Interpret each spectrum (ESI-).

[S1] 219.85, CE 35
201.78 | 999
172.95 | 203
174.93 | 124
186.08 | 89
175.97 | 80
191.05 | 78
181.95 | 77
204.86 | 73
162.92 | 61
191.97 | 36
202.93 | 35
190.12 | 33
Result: Likely inorganic or metal-containing ion. (p = 0.65). Elutes at 339 s.

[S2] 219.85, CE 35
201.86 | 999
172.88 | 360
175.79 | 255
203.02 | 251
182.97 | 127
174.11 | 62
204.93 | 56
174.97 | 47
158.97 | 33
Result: Likely inorganic or metal-containing ion. (p = 0.65). Elutes at 448 s.

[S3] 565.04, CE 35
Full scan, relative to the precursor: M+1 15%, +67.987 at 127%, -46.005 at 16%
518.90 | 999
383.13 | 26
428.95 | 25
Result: Likely inorganic or metal-containing ion. (p = 0.65). Elutes at 635 s.

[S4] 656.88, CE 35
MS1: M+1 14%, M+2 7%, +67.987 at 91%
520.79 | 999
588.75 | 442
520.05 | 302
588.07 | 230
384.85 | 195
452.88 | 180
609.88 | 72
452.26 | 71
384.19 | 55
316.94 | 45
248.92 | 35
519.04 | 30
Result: Likely inorganic or metal-containing ion. (p = 0.65). Elutes at 642 s.

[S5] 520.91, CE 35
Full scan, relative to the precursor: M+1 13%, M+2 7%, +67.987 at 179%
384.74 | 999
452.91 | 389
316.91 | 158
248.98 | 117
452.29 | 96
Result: Likely inorganic or metal-containing ion. (p = 0.65). Elutes at 647 s.

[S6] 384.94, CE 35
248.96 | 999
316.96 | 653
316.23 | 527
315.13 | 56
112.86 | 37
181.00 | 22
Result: Likely inorganic or metal-containing ion. (p = 0.65). Elutes at 651 s.

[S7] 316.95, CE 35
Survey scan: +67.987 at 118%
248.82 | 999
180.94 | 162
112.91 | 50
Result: Likely inorganic or metal-containing ion. (p = 0.65). Elutes at 651 s.

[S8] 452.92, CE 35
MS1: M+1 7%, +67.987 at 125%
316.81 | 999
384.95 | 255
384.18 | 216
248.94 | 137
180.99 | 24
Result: Likely inorganic or metal-containing ion. (p = 0.65). Elutes at 652 s.

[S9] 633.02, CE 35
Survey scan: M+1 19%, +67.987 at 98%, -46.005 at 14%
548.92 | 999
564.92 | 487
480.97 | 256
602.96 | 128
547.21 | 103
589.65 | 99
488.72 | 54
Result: Likely inorganic or metal-containing ion. (p = 0.65). Elutes at 660 s.

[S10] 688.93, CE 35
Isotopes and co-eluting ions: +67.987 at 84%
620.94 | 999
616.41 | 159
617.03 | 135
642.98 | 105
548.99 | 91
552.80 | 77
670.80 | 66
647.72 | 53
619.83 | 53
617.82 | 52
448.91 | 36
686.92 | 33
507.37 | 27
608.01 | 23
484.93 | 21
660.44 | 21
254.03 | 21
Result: Likely inorganic or metal-containing ion. (p = 0.65). Elutes at 662 s.

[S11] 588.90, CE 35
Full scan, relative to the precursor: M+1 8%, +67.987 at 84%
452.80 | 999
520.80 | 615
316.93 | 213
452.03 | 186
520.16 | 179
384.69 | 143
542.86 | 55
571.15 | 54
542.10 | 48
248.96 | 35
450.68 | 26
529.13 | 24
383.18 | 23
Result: Likely inorganic or metal-containing ion. (p = 0.65). Elutes at 662 s.

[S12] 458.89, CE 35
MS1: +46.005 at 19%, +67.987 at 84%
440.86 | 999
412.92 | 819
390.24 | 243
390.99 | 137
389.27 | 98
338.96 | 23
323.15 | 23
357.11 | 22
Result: Likely inorganic or metal-containing ion. (p = 0.65). Elutes at 666 s.

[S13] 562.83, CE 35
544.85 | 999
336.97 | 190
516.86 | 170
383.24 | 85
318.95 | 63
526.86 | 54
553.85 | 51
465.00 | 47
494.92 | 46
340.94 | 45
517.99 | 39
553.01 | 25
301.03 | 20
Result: Likely inorganic or metal-containing ion. (p = 0.65) The spectrum may be mixed. Elutes at 667 s.

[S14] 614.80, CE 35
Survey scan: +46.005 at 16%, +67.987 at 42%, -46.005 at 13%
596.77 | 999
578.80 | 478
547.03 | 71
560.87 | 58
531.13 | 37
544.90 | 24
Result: Likely inorganic or metal-containing ion. (p = 0.65). Elutes at 670 s.

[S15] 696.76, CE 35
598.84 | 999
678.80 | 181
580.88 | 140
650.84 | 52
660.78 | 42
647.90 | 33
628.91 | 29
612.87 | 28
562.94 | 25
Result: Likely inorganic or metal-containing ion. (p = 0.65). Elutes at 670 s.

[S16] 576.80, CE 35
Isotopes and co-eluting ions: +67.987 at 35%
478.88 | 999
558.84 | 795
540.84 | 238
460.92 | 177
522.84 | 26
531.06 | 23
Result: Likely inorganic or metal-containing ion. (p = 0.65). Elutes at 671 s.

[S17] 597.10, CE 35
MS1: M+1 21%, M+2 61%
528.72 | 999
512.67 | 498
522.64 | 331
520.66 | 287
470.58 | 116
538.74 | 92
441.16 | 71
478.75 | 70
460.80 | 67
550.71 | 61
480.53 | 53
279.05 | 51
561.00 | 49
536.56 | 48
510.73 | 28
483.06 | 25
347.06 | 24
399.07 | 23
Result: Likely inorganic or metal-containing ion. (p = 0.65). Elutes at 688 s.

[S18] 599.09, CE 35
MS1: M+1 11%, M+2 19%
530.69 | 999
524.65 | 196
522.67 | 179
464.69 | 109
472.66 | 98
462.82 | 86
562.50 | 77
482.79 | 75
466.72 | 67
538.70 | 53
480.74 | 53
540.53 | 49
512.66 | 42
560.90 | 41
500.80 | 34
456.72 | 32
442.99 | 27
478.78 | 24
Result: Likely inorganic or metal-containing ion. (p = 0.65). Elutes at 690 s.

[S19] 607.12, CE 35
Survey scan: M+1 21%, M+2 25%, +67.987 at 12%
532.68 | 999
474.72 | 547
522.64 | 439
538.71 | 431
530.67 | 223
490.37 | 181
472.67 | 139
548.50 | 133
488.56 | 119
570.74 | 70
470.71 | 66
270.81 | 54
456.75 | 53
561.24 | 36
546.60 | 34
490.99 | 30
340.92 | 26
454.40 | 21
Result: Likely inorganic or metal-containing ion. (p = 0.65). Elutes at 692 s.

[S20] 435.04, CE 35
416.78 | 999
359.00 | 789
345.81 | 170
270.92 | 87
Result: Likely inorganic or metal-containing ion. (p = 0.65). Elutes at 697 s.

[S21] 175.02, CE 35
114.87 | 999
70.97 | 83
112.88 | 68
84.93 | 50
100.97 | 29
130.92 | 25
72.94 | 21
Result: Likely inorganic or metal-containing ion. (p = 0.65). Elutes at 803 s.

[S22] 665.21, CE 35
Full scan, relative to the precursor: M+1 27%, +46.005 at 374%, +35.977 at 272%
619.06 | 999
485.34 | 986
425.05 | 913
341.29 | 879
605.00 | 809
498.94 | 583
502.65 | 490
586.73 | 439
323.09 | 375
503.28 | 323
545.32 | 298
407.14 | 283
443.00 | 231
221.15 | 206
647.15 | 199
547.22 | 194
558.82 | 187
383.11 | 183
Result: Best ion formula, uncertain: C24H41O21-. Elutes at 1040 s.

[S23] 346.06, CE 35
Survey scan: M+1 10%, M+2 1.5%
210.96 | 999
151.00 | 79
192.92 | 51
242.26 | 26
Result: Likely inorganic or metal-containing ion. (p = 0.65). Elutes at 1088 s.

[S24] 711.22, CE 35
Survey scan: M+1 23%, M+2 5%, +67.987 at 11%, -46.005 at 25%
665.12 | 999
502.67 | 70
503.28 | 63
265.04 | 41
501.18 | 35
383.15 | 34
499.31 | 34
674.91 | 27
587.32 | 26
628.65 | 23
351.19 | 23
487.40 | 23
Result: Best ion formula, uncertain: C25H43O23-. Another ion of the same compound would help confirm this. Elutes at 1088 s.

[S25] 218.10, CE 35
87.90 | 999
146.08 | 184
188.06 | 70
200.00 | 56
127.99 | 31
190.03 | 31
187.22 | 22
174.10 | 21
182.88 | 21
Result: Best ion formula, uncertain: C9H16NO5-. Elutes at 1555 s.

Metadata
Listed for the study as a whole: food metagenome, blank sample
Mass spectrometer: LTQ-FT (Thermo Fisher Scientific)
Sample metadata: organism: food metagenome; food: Pork sausage Vienna
Study: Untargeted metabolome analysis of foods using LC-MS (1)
